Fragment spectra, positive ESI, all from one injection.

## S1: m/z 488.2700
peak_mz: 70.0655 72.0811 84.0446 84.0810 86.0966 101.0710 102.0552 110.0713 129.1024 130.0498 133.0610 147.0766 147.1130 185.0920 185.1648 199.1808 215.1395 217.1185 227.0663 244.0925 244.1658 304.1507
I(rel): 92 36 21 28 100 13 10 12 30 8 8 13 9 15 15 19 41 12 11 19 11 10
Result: C21H38N5O8+; most likely C21H37N5O8 as [M+H]+. No structure assigned. A better scan would help confirm this. Estimated probability 0.82. Eluted at 0.7 min.
Chance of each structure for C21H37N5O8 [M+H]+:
CC(C)CC(NC(=O)C(N)CCC(N)=O)C(=O)NC(C(=O)NC(CCC(=O)O)C(=O)O)C(C)C (in silico) (0.09)
CCC(C)C(NC(=O)C(N)CCC(N)=O)C(=O)NC(C(=O)NC(CCC(=O)O)C(=O)O)C(C)C (in silico) (0.03)
not listed (0.88)
Fragment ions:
304.1507 C12H22N3O6+
244.1658 C11H22N3O3+
244.0925 C9H14N3O5+
227.0663 C9H11N2O5+
217.1185 C9H17N2O4+
215.1395 C10H19N2O3+
199.1808 C11H23N2O+
185.1648 C10H21N2O+
185.0920 C8H13N2O3+
147.1130 C6H15N2O2+
147.0766 C5H11N2O3+
133.0610 C4H9N2O3+
130.0498 C5H8NO3+
110.0713 C5H8N3+
102.0552 C4H8NO2+
101.0710 C4H9N2O+
86.0966 C5H12N+
84.0810 C5H10N+
84.0446 C4H6NO+
72.0811 C4H10N+
70.0655 C4H8N+

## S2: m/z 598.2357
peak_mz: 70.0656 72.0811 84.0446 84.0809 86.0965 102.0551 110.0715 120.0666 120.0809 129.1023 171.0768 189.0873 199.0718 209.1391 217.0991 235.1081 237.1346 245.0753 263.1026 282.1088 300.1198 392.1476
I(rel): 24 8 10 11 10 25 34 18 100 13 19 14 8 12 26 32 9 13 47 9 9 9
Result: C25H36N5O12+; most likely C25H35N5O12 as [M+H]+. No structure assigned. A better scan would help confirm this. Estimated probability 0.88. Eluted at 0.7 min.
Chance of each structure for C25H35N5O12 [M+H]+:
CC(O)C(NC(=O)C(CO)NC(=O)C(CCC(=O)O)NC(=O)C(CC(=O)O)NC(=O)C(N)Cc1ccccc1)C(=O)O (in silico) (0.17)
not listed (0.83)
Fragment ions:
300.1198 C12H18N3O6+
282.1088 C12H16N3O5+
263.1026 C13H15N2O4+
237.1346 C11H17N4O2+
235.1081 C12H15N2O3+
199.0718 C8H11N2O4+
189.0873 C7H13N2O4+
171.0768 C7H11N2O3+
120.0809 C8H10N+
120.0666 C4H10NO3+
110.0715 C5H8N3+
102.0551 C4H8NO2+
86.0965 C5H12N+
84.0809 C5H10N+
84.0446 C4H6NO+
72.0811 C4H10N+
70.0656 C4H8N+

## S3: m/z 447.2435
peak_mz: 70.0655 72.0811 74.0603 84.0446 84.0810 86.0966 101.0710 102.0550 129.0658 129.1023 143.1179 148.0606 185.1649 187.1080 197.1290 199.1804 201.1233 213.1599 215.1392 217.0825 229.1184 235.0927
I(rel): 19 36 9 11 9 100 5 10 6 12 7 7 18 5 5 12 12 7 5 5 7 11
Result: C19H35N4O8+; most likely C19H34N4O8 as [M+H]+. No structure assigned. Estimated probability 0.79. Eluted at 0.7 min.
Fragment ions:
235.0927 C8H15N2O6+
229.1184 C10H17N2O4+
217.0825 C8H13N2O5+
215.1392 C10H19N2O3+
213.1599 C11H21N2O2+
201.1233 C9H17N2O3+
199.1804 C11H23N2O+
197.1290 C10H17N2O2+
187.1080 C8H15N2O3+
185.1649 C10H21N2O+
148.0606 C5H10NO4+
143.1179 C7H15N2O+
129.0658 C5H9N2O2+
102.0550 C4H8NO2+
101.0710 C4H9N2O+
86.0966 C5H12N+
84.0810 C5H10N+
84.0446 C4H6NO+
74.0603 C3H8NO+
72.0811 C4H10N+
70.0655 C4H8N+

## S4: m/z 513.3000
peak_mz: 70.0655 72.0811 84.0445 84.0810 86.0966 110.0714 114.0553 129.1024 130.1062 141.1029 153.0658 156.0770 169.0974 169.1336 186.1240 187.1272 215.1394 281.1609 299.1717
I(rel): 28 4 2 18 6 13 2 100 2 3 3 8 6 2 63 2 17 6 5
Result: By mass alone: 169.0974 C8H13N2O2+, 156.0770 C6H10N3O2+, 110.0714 C5H8N3+, 86.0966 C5H12N+, 84.0810 C5H10N+, 70.0655 C4H8N+. Commonly read as 84.0810 (lysine or pipecolate immonium), 70.0655 (proline immonium), though other structures fit. Formula: undetermined. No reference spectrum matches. Eluted at 0.6 min.

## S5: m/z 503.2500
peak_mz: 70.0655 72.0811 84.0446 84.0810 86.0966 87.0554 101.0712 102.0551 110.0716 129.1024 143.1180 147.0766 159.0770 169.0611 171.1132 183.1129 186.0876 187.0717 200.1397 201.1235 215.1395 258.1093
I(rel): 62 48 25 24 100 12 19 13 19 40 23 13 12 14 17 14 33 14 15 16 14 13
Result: By mass alone: 171.1132 C8H15N2O2+, 169.0611 C7H9N2O3+, 159.0770 C6H11N2O3+, 147.0766 C5H11N2O3+, 143.1180 C7H15N2O+, 110.0716 C5H8N3+, 102.0551 C4H8NO2+, 101.0712 C4H9N2O+, 87.0554 C3H7N2O+, 86.0966 C5H12N+, 84.0810 C5H10N+, 84.0446 C4H6NO+, 72.0811 C4H10N+, 70.0655 C4H8N+. Commonly read as 110.0716 (histidine immonium), 86.0966 (leucine or isoleucine immonium), 84.0810 (lysine or pipecolate immonium), though other structures fit. Candidate ion formulas, none certain: C25H35N4O7+ (score 0.18, explains 100%). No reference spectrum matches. Eluted at 0.7 min.

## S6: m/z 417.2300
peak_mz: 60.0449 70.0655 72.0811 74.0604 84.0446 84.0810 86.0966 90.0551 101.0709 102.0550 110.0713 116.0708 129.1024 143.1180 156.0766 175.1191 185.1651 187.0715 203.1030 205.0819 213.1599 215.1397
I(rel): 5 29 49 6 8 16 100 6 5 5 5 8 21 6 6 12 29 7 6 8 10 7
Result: By mass alone: 156.0766 C6H10N3O2+, 143.1180 C7H15N2O+, 116.0708 C5H10NO2+, 110.0713 C5H8N3+, 101.0709 C4H9N2O+, 90.0551 C3H8NO2+, 86.0966 C5H12N+, 84.0810 C5H10N+, 84.0446 C4H6NO+, 74.0604 C3H8NO+, 72.0811 C4H10N+, 70.0655 C4H8N+. Commonly read as 86.0966 (leucine or isoleucine immonium), 84.0810 (lysine or pipecolate immonium), 70.0655 (proline immonium), though other structures fit. Formula: undetermined. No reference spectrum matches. Eluted at 0.7 min.

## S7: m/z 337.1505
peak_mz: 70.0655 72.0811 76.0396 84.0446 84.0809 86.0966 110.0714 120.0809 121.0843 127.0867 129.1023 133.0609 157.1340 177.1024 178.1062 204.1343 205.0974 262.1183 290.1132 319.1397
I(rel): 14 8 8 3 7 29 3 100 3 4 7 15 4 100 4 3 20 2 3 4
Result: Tentatively NCC(=O)NC(Cc1ccccc1)C(=O)NCC(=O)NCC(=O)O or a related isomer (C15H20N4O5, [M+H]+). Likely class: Polypeptides. Estimated probability 0.52. Eluted at 0.6 min.
Chance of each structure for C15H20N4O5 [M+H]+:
NCC(=O)NC(Cc1ccccc1)C(=O)NCC(=O)NCC(=O)O (0.52)
not listed (0.48)
Fragment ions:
319.1397 C15H19N4O4+
205.0974 C11H13N2O2+
177.1024 C10H13N2O+
133.0609 C4H9N2O3+
127.0867 C6H11N2O+
120.0809 C8H10N+
86.0966 C5H12N+
84.0809 C5H10N+
76.0396 C2H6NO2+
72.0811 C4H10N+
70.0655 C4H8N+

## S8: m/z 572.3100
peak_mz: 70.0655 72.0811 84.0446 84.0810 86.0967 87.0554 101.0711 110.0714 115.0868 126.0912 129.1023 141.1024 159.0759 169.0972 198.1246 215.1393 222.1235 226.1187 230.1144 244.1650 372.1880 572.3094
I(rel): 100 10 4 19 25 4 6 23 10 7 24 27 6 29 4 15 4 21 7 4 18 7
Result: By mass alone: 169.0972 C8H13N2O2+, 141.1024 C7H13N2O+, 115.0868 C5H11N2O+, 110.0714 C5H8N3+, 101.0711 C4H9N2O+, 86.0967 C5H12N+, 84.0810 C5H10N+, 72.0811 C4H10N+, 70.0655 C4H8N+. Commonly read as 110.0714 (histidine immonium), 86.0967 (leucine or isoleucine immonium), 84.0810 (lysine or pipecolate immonium), though other structures fit. Formula: undetermined. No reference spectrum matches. Eluted at 0.7 min.

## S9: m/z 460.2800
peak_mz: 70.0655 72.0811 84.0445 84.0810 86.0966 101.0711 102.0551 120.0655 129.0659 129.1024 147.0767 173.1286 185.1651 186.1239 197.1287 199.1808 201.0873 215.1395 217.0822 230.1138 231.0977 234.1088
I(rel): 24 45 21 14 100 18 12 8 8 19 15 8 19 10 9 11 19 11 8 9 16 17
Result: Best ion formula, uncertain: C21H44NNaO6P+. The call may need more than this one scan. Estimated probability 0.59. Eluted at 0.8 min.
Fragment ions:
120.0655 C4H10NO3+
102.0551 C4H8NO2+
86.0966 C5H12N+
84.0810 C5H10N+
84.0445 C4H6NO+
72.0811 C4H10N+
70.0655 C4H8N+

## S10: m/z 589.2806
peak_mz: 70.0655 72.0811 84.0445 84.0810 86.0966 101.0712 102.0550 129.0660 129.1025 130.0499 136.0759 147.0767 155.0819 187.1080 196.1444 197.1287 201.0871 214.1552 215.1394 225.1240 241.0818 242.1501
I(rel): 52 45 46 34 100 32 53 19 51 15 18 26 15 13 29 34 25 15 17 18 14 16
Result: C24H41N6O11+; most likely C24H40N6O11 as [M+H]+. No structure assigned. A better scan would help confirm this. Estimated probability 0.71. Eluted at 0.7 min.
Fragment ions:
242.1501 C11H20N3O3+
241.0818 C10H13N2O5+
225.1240 C11H17N2O3+
215.1394 C10H19N2O3+
214.1552 C10H20N3O2+
201.0871 C8H13N2O4+
197.1287 C10H17N2O2+
196.1444 C10H18N3O+
187.1080 C8H15N2O3+
155.0819 C7H11N2O2+
147.0767 C5H11N2O3+
136.0759 C8H10NO+
130.0499 C5H8NO3+
129.0660 C5H9N2O2+
102.0550 C4H8NO2+
101.0712 C4H9N2O+
86.0966 C5H12N+
84.0810 C5H10N+
84.0445 C4H6NO+
72.0811 C4H10N+
70.0655 C4H8N+

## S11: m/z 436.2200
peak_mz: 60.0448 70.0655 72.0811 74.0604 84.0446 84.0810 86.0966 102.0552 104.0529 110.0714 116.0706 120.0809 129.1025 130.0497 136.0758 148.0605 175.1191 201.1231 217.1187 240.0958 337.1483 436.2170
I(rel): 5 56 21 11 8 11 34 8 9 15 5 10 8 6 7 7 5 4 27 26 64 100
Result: By mass alone: 136.0758 C8H10NO+, 130.0497 C5H8NO3+, 120.0809 C8H10N+, 116.0706 C5H10NO2+, 110.0714 C5H8N3+, 102.0552 C4H8NO2+, 86.0966 C5H12N+, 84.0810 C5H10N+, 84.0446 C4H6NO+, 74.0604 C3H8NO+, 72.0811 C4H10N+, 70.0655 C4H8N+, 60.0448 C2H6NO+. Commonly read as 120.0809 (phenylalanine immonium), 110.0714 (histidine immonium), 86.0966 (leucine or isoleucine immonium), though other structures fit. Formula: undetermined. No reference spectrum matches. Eluted at 0.7 min.

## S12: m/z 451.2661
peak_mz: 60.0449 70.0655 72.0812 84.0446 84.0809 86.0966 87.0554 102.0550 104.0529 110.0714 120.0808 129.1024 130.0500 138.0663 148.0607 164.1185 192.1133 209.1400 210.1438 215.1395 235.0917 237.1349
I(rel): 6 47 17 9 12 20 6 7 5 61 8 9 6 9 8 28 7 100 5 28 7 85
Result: C21H35N6O5+; most likely C21H34N6O5 as [M+H]+. No structure assigned. Estimated probability 0.89. Eluted at 0.6 min.
Chance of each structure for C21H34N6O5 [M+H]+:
CC(C)C(N)C(=O)NC(Cc1cnc[nH]1)C(=O)N1CCCC1C(=O)NC(C(=O)O)C(C)C (in silico) (0.06)
CC(C)C(N)C(=O)NC(Cc1cnc[nH]1)C(=O)NC(C(=O)N1CCCC1C(=O)O)C(C)C (in silico) (0.04)
not listed (0.90)
Fragment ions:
237.1349 C11H17N4O2+
215.1395 C10H19N2O3+
209.1400 C10H17N4O+
192.1133 C10H14N3O+
164.1185 C9H14N3+
148.0607 C5H10NO4+
138.0663 C6H8N3O+
130.0500 C5H8NO3+
120.0808 C8H10N+
110.0714 C5H8N3+
102.0550 C4H8NO2+
87.0554 C3H7N2O+
86.0966 C5H12N+
84.0809 C5H10N+
84.0446 C4H6NO+
72.0812 C4H10N+
70.0655 C4H8N+
60.0449 C2H6NO+

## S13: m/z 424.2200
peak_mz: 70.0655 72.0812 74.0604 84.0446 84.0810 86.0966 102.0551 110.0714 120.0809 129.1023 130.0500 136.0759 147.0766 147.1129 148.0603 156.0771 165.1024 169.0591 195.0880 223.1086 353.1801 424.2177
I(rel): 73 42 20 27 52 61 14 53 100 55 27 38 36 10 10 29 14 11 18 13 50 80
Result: By mass alone: 165.1024 C9H13N2O+, 156.0771 C6H10N3O2+, 147.1129 C6H15N2O2+, 147.0766 C5H11N2O3+, 136.0759 C8H10NO+, 130.0500 C5H8NO3+, 120.0809 C8H10N+, 110.0714 C5H8N3+, 102.0551 C4H8NO2+, 86.0966 C5H12N+, 84.0810 C5H10N+, 84.0446 C4H6NO+, 74.0604 C3H8NO+, 72.0812 C4H10N+, 70.0655 C4H8N+. Commonly read as 136.0759 (tyrosine immonium), 120.0809 (phenylalanine immonium), 110.0714 (histidine immonium), though other structures fit. Candidate ion formulas, none certain: C19H30N5O6+ (score 0.09, explains 94%). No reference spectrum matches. Eluted at 0.6 min.

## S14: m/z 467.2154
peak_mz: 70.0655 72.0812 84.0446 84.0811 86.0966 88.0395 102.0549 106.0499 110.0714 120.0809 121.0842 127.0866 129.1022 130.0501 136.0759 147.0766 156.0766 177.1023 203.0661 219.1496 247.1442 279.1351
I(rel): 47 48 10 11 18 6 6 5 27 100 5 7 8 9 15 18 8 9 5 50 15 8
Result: By mass alone: 156.0766 C6H10N3O2+, 147.0766 C5H11N2O3+, 136.0759 C8H10NO+, 130.0501 C5H8NO3+, 127.0866 C6H11N2O+, 120.0809 C8H10N+, 110.0714 C5H8N3+, 106.0499 C3H8NO3+, 102.0549 C4H8NO2+, 88.0395 C3H6NO2+, 86.0966 C5H12N+, 84.0811 C5H10N+, 84.0446 C4H6NO+, 72.0812 C4H10N+, 70.0655 C4H8N+. Commonly read as 120.0809 (phenylalanine immonium), 110.0714 (histidine immonium), 86.0966 (leucine or isoleucine immonium), though other structures fit. Formula: undetermined. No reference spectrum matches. Eluted at 0.7 min.

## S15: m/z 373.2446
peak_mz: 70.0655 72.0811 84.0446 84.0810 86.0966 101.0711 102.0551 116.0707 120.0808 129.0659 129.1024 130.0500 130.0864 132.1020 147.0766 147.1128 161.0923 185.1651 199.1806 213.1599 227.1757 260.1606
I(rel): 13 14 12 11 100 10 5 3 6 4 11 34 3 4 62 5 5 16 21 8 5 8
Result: Tentatively Ile-Ile-Gln, CCC(C)C(N)C(=O)NC(C(=O)NC(CCC(N)=O)C(=O)O)C(C)CC or a related isomer (C17H32N4O5, [M+H]+). Estimated probability 0.52. Eluted at 0.8 min.
Chance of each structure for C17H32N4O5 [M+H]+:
Ile-Ile-Gln, CCC(C)C(N)C(=O)NC(C(=O)NC(CCC(N)=O)C(=O)O)C(C)CC (0.16)
Ile-Leu-Gln, CCC(C)C(N)C(=O)NC(CC(C)C)C(=O)NC(CCC(N)=O)C(=O)O (0.05)
Leu-Ile-Gln, CCC(C)C(NC(=O)C(N)CC(C)C)C(=O)NC(CCC(N)=O)C(=O)O (0.04)
Leu-Leu-Gln, CC(C)CC(N)C(=O)NC(CC(C)C)C(=O)NC(CCC(N)=O)C(=O)O (0.04)
not listed (0.71)
Fragment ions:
260.1606 C11H22N3O4+
227.1757 C12H23N2O2+
213.1599 C11H21N2O2+
199.1806 C11H23N2O+
185.1651 C10H21N2O+
161.0923 C6H13N2O3+
147.1128 C6H15N2O2+
147.0766 C5H11N2O3+
132.1020 C6H14NO2+
130.0500 C5H8NO3+
120.0808 C8H10N+
102.0551 C4H8NO2+
101.0711 C4H9N2O+
86.0966 C5H12N+
84.0810 C5H10N+
84.0446 C4H6NO+
72.0811 C4H10N+
70.0655 C4H8N+

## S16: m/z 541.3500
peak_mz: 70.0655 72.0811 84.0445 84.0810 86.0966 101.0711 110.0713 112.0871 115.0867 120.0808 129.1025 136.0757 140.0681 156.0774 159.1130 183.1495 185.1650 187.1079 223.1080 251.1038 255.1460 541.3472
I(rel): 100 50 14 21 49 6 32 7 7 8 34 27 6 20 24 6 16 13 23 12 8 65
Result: By mass alone: 159.1130 C7H15N2O2+, 136.0757 C8H10NO+, 120.0808 C8H10N+, 115.0867 C5H11N2O+, 112.0871 C5H10N3+, 110.0713 C5H8N3+, 101.0711 C4H9N2O+, 86.0966 C5H12N+, 84.0810 C5H10N+, 84.0445 C4H6NO+, 72.0811 C4H10N+, 70.0655 C4H8N+. Commonly read as 136.0757 (tyrosine immonium), 110.0713 (histidine immonium), 86.0966 (leucine or isoleucine immonium), though other structures fit. Candidate ion formulas, none certain: C29H45N6O4+ (score 0.12, explains 100%). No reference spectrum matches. Eluted at 0.7 min.

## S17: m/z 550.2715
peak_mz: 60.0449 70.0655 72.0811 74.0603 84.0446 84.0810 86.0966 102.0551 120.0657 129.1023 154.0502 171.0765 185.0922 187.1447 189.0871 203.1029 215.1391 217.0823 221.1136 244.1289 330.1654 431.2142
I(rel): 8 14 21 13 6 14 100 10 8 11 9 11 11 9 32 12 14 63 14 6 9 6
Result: Best ion formula, uncertain: C22H40N5O11+. Estimated probability 0.74. Eluted at 0.7 min.
Fragment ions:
431.2142 C18H31N4O8+
330.1654 C14H24N3O6+
244.1289 C10H18N3O4+
221.1136 C8H17N2O5+
217.0823 C8H13N2O5+
215.1391 C10H19N2O3+
203.1029 C8H15N2O4+
189.0871 C7H13N2O4+
187.1447 C9H19N2O2+
185.0922 C8H13N2O3+
171.0765 C7H11N2O3+
154.0502 C7H8NO3+
120.0657 C4H10NO3+
102.0551 C4H8NO2+
86.0966 C5H12N+
84.0810 C5H10N+
84.0446 C4H6NO+
74.0603 C3H8NO+
72.0811 C4H10N+
70.0655 C4H8N+
60.0449 C2H6NO+

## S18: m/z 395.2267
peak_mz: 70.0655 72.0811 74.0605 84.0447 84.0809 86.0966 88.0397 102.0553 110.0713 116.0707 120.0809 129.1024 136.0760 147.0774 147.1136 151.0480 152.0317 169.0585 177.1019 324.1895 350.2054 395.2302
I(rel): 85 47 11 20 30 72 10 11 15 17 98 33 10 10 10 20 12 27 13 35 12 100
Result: Mass differences fit CH3NO to 350.2054. By mass alone: 136.0760 C8H10NO+, 120.0809 C8H10N+, 116.0707 C5H10NO2+, 110.0713 C5H8N3+, 102.0553 C4H8NO2+, 88.0397 C3H6NO2+, 86.0966 C5H12N+, 84.0809 C5H10N+, 84.0447 C4H6NO+, 74.0605 C3H8NO+, 72.0811 C4H10N+, 70.0655 C4H8N+. Commonly read as 120.0809 (phenylalanine immonium), 110.0713 (histidine immonium), 86.0966 (leucine or isoleucine immonium), though other structures fit. Candidate ion formulas, none certain: C17H32N4NaO5+ (score 0.13, explains 100%). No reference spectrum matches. Eluted at 0.7 min.

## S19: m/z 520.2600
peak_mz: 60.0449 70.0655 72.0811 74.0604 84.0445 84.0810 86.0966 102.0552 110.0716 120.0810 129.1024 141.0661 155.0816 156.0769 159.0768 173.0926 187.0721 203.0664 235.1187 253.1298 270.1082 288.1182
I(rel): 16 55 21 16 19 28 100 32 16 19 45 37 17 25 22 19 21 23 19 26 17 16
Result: By mass alone: 173.0926 C7H13N2O3+, 159.0768 C6H11N2O3+, 156.0769 C6H10N3O2+, 155.0816 C7H11N2O2+, 141.0661 C6H9N2O2+, 120.0810 C8H10N+, 110.0716 C5H8N3+, 102.0552 C4H8NO2+, 86.0966 C5H12N+, 84.0810 C5H10N+, 84.0445 C4H6NO+, 74.0604 C3H8NO+, 72.0811 C4H10N+, 70.0655 C4H8N+, 60.0449 C2H6NO+. Commonly read as 120.0810 (phenylalanine immonium), 110.0716 (histidine immonium), 86.0966 (leucine or isoleucine immonium), though other structures fit. Formula: undetermined. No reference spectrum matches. Eluted at 0.8 min.

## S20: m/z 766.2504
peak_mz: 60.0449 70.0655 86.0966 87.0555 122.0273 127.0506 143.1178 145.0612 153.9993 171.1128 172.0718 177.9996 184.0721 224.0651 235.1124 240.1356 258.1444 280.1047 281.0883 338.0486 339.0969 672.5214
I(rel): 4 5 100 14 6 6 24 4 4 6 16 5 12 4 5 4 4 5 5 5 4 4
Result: C27H44N9O13S2+; most likely C27H43N9O13S2 as [M+H]+. No structure assigned. Estimated probability 0.71. Eluted at 0.7 min.
Fragment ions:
258.1444 C11H20N3O4+
184.0721 C7H10N3O3+
172.0718 C6H10N3O3+
171.1128 C8H15N2O2+
145.0612 C5H9N2O3+
143.1178 C7H15N2O+
127.0506 C5H7N2O2+
122.0273 C3H8NO2S+
87.0555 C3H7N2O+
86.0966 C5H12N+
70.0655 C4H8N+
60.0449 C2H6NO+

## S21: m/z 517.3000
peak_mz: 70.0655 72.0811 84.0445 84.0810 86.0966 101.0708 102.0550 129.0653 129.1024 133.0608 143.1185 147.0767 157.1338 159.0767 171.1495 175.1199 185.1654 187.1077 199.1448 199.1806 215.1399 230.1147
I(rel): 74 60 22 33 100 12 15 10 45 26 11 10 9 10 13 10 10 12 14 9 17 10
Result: Best ion formula, uncertain: C22H41N6O8+. A better scan would help confirm this. Estimated probability 0.68. Eluted at 0.7 min.
Fragment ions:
230.1147 C9H16N3O4+
215.1399 C10H19N2O3+
199.1806 C11H23N2O+
199.1448 C10H19N2O2+
187.1077 C8H15N2O3+
185.1654 C10H21N2O+
175.1199 C6H15N4O2+
171.1495 C9H19N2O+
159.0767 C6H11N2O3+
157.1338 C8H17N2O+
147.0767 C5H11N2O3+
143.1185 C7H15N2O+
133.0608 C4H9N2O3+
129.0653 C5H9N2O2+
102.0550 C4H8NO2+
101.0708 C4H9N2O+
86.0966 C5H12N+
84.0810 C5H10N+
84.0445 C4H6NO+
72.0811 C4H10N+
70.0655 C4H8N+

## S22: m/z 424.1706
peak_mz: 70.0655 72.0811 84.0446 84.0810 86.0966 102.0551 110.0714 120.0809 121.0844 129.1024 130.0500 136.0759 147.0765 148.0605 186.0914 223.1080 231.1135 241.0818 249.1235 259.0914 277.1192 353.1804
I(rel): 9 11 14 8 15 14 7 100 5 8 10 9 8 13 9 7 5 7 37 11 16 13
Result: Tentatively Phe-Glu-Glu, NC(Cc1ccccc1)C(=O)NC(CCC(=O)O)C(=O)NC(CCC(=O)O)C(=O)O or a related isomer (C19H25N3O8, [M+H]+). Estimated probability 0.52. Eluted at 0.7 min.
Chance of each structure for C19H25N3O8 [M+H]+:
Phe-Glu-Glu, NC(Cc1ccccc1)C(=O)NC(CCC(=O)O)C(=O)NC(CCC(=O)O)C(=O)O (0.39)
Glu-Phe-Glu, NC(CCC(=O)O)C(=O)NC(Cc1ccccc1)C(=O)NC(CCC(=O)O)C(=O)O (0.09)
not listed (0.52)
Fragment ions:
277.1192 C14H17N2O4+
249.1235 C13H17N2O3+
241.0818 C10H13N2O5+
231.1135 C13H15N2O2+
223.1080 C11H15N2O3+
186.0914 C12H12NO+
148.0605 C5H10NO4+
147.0765 C5H11N2O3+
136.0759 C8H10NO+
130.0500 C5H8NO3+
120.0809 C8H10N+
110.0714 C5H8N3+
102.0551 C4H8NO2+
86.0966 C5H12N+
84.0810 C5H10N+
84.0446 C4H6NO+
72.0811 C4H10N+
70.0655 C4H8N+

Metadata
Sample origin: Mus musculus
Instrument: Q Exactive
Preparation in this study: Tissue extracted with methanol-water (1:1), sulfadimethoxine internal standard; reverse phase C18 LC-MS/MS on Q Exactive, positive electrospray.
Extract: methanol-water (1:1)
Method: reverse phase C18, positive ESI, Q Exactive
Material: duodenum
Title: ABX 3D Mouse Plates 1-16
Tags: 3DMouse
Repository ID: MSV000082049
